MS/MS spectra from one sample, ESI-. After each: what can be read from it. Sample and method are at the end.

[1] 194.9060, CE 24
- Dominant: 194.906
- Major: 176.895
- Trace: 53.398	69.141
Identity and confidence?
Reads as inorganic or metal-containing ion. A better scan would help confirm this. It comes off at 267 s.

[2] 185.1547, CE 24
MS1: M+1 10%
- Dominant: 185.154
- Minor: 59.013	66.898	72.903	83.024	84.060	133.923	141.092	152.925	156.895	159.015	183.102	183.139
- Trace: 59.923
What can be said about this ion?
Tentative composition C11H21O2-. It comes off at 254 s.

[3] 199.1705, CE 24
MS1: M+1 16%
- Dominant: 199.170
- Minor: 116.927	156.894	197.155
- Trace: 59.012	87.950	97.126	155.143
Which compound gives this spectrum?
Tentative composition C12H23O2-. It comes off at 262 s.

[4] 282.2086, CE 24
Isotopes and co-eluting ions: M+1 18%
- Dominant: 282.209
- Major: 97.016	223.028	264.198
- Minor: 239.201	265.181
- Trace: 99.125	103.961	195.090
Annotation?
Tentative composition C16H28NO3-. It comes off at 255 s.

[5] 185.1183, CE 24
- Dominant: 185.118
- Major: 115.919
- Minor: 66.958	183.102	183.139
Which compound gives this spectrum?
Tentative composition C10H17O3-. The spectrum may be mixed. It comes off at 256 s.

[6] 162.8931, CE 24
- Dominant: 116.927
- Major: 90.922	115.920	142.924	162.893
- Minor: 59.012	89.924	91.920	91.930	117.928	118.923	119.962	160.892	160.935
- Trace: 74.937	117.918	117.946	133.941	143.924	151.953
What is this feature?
Reads as inorganic or metal-containing ion. The spectrum may be mixed. It comes off at 266 s.

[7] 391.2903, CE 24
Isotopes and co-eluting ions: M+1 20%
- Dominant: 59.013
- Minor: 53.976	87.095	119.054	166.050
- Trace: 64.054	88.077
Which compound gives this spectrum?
Ranked ion formulas (unconfirmed): C21H43O4S- (46% of fragment height). It comes off at 260 s.

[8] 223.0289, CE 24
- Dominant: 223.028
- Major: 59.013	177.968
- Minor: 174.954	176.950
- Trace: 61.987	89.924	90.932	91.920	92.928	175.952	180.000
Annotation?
Reads as inorganic or metal-containing ion. It comes off at 254 s.

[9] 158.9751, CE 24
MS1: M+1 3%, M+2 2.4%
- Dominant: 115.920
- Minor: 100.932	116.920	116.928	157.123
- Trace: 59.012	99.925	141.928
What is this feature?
Reads as inorganic or metal-containing ion. It comes off at 265 s.

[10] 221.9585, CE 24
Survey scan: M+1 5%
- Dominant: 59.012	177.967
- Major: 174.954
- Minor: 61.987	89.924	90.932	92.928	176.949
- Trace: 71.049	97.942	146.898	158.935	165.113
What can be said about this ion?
Reads as inorganic or metal-containing ion. It comes off at 259 s.

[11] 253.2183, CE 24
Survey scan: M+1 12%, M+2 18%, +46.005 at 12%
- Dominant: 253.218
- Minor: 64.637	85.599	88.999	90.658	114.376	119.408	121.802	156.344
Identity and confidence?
Tentative composition C16H29O2-. A better scan would help confirm this. Much of the strong signal is not assigned to this ion. It comes off at 264 s.

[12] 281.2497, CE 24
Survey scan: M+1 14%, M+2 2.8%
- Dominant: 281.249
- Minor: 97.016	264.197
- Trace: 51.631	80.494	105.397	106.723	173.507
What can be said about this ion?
Tentative composition C18H33O2-. A better scan would help confirm this. It comes off at 263 s.

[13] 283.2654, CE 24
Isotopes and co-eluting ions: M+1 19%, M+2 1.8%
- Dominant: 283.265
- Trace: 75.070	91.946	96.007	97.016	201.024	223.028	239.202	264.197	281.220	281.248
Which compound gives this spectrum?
Ion C18H35O2-, likely [M-H]- of C18H36O2; structure open. It comes off at 256 s.

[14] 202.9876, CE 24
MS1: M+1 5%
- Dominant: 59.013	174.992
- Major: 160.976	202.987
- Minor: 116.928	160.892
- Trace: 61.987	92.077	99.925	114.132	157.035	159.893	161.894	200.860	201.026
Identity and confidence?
Mass differences fit CO to 174.992, C2H2O to 160.976. It comes off at 257 s.

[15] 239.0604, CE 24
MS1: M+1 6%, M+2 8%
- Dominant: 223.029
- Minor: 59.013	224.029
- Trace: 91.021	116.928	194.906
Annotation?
Ranked ion formulas (unconfirmed): C9H11N4O2S- (57% of fragment height); C8H15O6S- (57% of fragment height). Top candidate: [M-H]- of C9H12N4O2S. It comes off at 254 s.

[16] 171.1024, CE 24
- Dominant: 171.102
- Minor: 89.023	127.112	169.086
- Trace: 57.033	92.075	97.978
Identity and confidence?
Tentative composition C9H15O3-. A better scan would help confirm this. The spectrum may be mixed. It comes off at 268 s.

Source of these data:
Organism or sample type: Homo sapiens
Acquired on: Thermo Q Exactive Orbitrap
Study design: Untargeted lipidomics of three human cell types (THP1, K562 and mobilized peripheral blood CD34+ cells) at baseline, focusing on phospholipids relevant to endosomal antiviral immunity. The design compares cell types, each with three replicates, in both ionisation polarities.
Run details: strain: K562; genotype: IFITM3 overexpression; material: cultured cells; chromatography: Reversed phase; ACQUITY UPLC HSS T3 (150 x 2.1mm,1.8um); group: K562 Oe-IFITM3
Data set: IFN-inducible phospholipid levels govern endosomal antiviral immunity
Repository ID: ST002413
